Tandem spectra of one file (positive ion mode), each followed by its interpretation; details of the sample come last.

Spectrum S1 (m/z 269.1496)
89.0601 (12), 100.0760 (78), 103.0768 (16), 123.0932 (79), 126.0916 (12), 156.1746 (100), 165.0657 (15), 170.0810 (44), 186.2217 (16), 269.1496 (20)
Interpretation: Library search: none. No confident formula. Losses from the precursor: C6H10O4 to 123.0932. By mass alone: 123.0932 C7H11N2+, 103.0768 C5H11O2+, 89.0601 C4H9O2+. Retention time: 0.6 min.

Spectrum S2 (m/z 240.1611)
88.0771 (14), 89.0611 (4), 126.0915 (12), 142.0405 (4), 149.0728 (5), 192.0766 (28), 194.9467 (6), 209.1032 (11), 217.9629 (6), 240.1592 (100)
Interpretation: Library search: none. No confident formula. By mass alone: 89.0611 C4H9O2+, 88.0771 C4H10NO+. Commonly read as 89.0611 (polyethylene glycol unit), though other structures fit. Retention time: 0.7 min.

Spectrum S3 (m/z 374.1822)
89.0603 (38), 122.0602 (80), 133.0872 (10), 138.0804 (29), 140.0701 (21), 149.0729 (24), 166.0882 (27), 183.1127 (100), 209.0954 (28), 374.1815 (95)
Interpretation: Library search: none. No confident formula. By mass alone: 89.0603 C4H9O2+. Commonly read as 89.0603 (polyethylene glycol unit), though other structures fit. Retention time: 1.7 min.

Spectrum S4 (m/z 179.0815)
91.0547 (21, C7H7+), 108.0811 (39, C7H10N+), 119.0493 (45, C8H7O+), 149.0710 (35, C8H9N2O+), 149.1073 (100), 161.0708 (27, C9H9N2O+), 162.0549 (22, C9H8NO2+), 174.9849 (29), 175.0865 (85), 179.0841 (21, precursor)
Interpretation: Composition C9H11N2O2+; not identified further. Retention time: 1.9 min.

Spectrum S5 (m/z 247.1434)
97.0654 (7, C6H9O+), 106.0865 (9, C4H12NO2+), 123.0933 (45, C7H11N2+), 124.0884 (7), 143.0721 (12), 149.0708 (100, C8H9N2O+), 150.0750 (9), 173.0809 (9), 203.0845 (18), 229.1333 (10, C14H17N2O+)
Interpretation: Best ion formula, uncertain: C14H19N2O2+. Retention time: 2.0 min.

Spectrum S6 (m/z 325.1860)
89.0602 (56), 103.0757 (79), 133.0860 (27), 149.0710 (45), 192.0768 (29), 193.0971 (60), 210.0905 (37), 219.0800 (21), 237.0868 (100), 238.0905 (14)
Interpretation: Best ion formula, uncertain: C14H29O8+. Another ion of the same compound would help confirm this. Some main peaks are unassigned, so the spectrum may be mixed. Retention time: 2.5 min.

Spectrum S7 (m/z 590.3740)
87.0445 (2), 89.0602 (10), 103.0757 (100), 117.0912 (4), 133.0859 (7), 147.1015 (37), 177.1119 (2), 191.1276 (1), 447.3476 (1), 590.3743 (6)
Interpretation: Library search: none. Ranked ion formulas (unconfirmed): C33H52NO8+ (100% of fragment height). By mass alone: 89.0602 C4H9O2+. Retention time: 3.1 min.

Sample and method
Organism: Homo sapiens
Acquired on: Q Exactive
Preparation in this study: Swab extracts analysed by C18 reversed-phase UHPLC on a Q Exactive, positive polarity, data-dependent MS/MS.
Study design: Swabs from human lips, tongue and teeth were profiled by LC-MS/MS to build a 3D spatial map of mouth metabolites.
Material: mouth swab
Method: C18 RP-UHPLC, Q Exactive, positive mode
Dataset: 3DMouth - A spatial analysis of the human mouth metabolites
